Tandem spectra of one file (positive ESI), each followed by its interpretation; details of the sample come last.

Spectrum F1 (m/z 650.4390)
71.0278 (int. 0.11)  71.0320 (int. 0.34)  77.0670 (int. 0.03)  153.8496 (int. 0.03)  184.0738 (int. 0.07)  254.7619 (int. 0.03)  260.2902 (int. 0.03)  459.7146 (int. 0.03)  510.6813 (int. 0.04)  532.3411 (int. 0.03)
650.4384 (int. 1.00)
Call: Ion formula probably C33H65NO9P+. Elutes at 708 s.

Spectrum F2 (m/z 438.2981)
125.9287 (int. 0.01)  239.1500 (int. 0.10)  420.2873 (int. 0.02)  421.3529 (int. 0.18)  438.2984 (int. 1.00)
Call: Neutral losses: H2O to 420.2873. Ion formula C21H45NO6P+; adduct and structure open. A better scan would help confirm this. Elutes at 712 s.

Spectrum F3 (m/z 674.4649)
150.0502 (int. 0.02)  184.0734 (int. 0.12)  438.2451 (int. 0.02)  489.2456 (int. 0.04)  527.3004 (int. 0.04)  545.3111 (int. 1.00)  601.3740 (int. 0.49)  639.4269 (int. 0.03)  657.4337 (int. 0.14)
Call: Ion formula probably C39H64NO8+. A better scan would help confirm this. Elutes at 712 s.
Structure candidates for C39H60O8 [M+NH4]+, most likely first: 42% CC(C)(C)c1cc(CCC(=O)OCC(CO)(CO)COC(=O)CCc2cc(C(C)(C)C)c(O)c(C(C)(C)C)c2)cc(C(C)(C)C)c1O; 58% not listed

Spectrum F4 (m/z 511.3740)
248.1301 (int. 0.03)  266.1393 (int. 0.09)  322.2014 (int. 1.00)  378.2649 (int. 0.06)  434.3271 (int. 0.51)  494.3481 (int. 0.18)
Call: Neutral losses: NH3 to 494.3481. Fragment formulas: 494.3481 C28H48NO6+, 434.3271 C26H44NO4+, 322.2014 C18H28NO4+, 266.1393 C14H20NO4+. Ion formula probably C28H51N2O6+. Elutes at 714 s.

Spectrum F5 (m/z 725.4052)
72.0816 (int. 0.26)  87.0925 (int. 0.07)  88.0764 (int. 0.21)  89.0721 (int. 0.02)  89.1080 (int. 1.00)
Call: Low-mass fragments fit 89.1080 C4H13N2+, 88.0764 C4H10NO+, 87.0925 C4H11N2+, 72.0816 C4H10N+. Formula: undetermined. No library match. Elutes at 714 s.

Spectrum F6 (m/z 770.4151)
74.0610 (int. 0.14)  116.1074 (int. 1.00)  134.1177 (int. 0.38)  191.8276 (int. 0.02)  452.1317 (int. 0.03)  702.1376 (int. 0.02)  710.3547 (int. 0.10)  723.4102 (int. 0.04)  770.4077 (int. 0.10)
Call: Low-mass fragments fit 134.1177 C6H16NO2+, 74.0610 C3H8NO+. Formula: undetermined. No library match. Elutes at 714 s.

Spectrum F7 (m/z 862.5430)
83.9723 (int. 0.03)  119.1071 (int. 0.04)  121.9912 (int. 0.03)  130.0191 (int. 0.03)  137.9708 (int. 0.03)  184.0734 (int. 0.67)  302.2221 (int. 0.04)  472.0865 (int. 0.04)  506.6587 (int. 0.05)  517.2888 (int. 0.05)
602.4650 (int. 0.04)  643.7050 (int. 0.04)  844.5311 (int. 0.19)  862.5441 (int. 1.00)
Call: Neutral losses: H2O to 844.5311. Low-mass fragments fit 119.1071 C6H15O2+. Formula: undetermined. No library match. Elutes at 715 s.

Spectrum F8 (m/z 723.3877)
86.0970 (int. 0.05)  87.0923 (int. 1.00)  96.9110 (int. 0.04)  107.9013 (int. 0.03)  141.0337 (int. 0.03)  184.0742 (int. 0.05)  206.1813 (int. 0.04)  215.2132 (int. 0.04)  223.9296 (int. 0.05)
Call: Low-mass fragments fit 87.0923 C4H11N2+, 86.0970 C5H12N+. Formula: undetermined. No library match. Elutes at 716 s.

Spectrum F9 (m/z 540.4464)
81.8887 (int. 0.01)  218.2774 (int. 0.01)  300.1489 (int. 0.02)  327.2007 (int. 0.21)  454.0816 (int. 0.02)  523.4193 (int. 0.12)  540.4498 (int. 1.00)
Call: Neutral losses: NH3 to 523.4193. Tentatively CCCCCCCCCCCCCCOCCOCCOCCOCCOCCOCCOCCO or a related isomer (C28H58O8, [M+NH4]+). Likely class: Organooxygen compounds. A better scan would help confirm this. Elutes at 717 s.
Structure candidates for C28H58O8 [M+NH4]+, most likely first: 56% CCCCCCCCCCCCCCOCCOCCOCCOCCOCCOCCOCCO; 44% not listed

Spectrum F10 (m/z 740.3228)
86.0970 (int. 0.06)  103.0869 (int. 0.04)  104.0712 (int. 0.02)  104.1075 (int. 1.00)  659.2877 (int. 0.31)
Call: Low-mass fragments fit 104.1075 C5H14NO+, 86.0970 C5H12N+. Possible markers: 104.1075 (choline). Formula: undetermined. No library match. Elutes at 719 s.

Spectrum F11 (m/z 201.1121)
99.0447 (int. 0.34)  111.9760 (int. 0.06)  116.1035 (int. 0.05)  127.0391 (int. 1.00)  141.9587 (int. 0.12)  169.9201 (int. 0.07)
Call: Peaks explained: 127.0391 C6H7O3+, 99.0447 C5H7O2+. C10H17O4+; most likely C10H16O4 as [M+H]+. No structure assigned. Elutes at 726 s.

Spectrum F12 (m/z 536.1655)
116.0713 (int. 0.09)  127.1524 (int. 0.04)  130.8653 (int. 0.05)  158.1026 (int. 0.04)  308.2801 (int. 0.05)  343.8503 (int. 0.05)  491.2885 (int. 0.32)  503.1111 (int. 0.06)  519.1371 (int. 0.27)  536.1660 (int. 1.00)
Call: Reads as siloxane background ion. A better scan would help confirm this. Elutes at 726 s.

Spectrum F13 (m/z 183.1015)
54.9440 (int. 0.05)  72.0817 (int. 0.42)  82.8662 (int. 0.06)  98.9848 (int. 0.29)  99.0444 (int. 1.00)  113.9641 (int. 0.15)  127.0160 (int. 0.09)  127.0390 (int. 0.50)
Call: Neutral losses: C4H8 to 127.0390. Fragment formulas: 127.0390 C6H7O3+, 99.0444 C5H7O2+. Ion formula probably C10H15O3+. Elutes at 727 s.
Structure candidates for C10H14O3 [M+H]+, most likely first: 19% 5-butan-2-yloxy-3-methylfuran-2-carbaldehyde, CCC(C)Oc1cc(C)c(C=O)o1; 6% 3-methoxy-4-pent-4-enyl-2H-furan-5-one, C=CCCCC1=C(OC)COC1=O; 3% 3,4-dihydroxy-2-(3-methylbut-2-enyl)cyclopent-2-en-1-one, CC(C)=CCC1=C(O)C(O)CC1=O; 72% not listed

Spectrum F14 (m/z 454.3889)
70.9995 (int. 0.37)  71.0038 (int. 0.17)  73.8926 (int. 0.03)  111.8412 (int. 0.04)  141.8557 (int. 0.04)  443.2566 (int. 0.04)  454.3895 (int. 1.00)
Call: Ion formula C27H52NO4+; adduct and structure open. Likely class: Fatty Acyls. A better scan would help confirm this. Elutes at 730 s.

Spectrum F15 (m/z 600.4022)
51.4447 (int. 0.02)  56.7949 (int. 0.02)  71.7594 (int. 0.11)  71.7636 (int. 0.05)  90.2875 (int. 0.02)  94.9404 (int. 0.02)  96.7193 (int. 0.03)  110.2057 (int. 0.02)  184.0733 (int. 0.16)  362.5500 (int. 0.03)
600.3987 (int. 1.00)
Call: Ion formula C32H59NO7P+; adduct and structure open. A better scan would help confirm this. Elutes at 731 s.

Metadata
Source: Mus musculus
Mass spectrometer: Q Exactive
Study design: LC-MS/MS data from mouse whole brain lipid extracts and lipid standard mixes were acquired to support FDR-controlled metabolite annotation for imaging mass spectrometry. The runs differ mainly in collision energy and sample type (brain extract vs standard mix).
Preparation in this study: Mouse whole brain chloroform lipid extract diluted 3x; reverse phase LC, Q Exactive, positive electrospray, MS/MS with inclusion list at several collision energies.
Extract: chloroform lipid extract, 3x diluted
Genotype: wild type
Material: whole brain
Title: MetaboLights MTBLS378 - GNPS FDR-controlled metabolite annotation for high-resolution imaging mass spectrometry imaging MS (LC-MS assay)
